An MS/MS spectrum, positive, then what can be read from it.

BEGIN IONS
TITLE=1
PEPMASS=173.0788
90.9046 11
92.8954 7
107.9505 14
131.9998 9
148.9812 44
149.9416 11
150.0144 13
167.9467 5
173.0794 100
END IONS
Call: Reads as inorganic or metal-containing ion. This scan alone may not settle the call. Observed at 11.4 min.

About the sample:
Organism: Homo sapiens
Acquired on: maXis
Method: maXis QTOF LC-MS
Data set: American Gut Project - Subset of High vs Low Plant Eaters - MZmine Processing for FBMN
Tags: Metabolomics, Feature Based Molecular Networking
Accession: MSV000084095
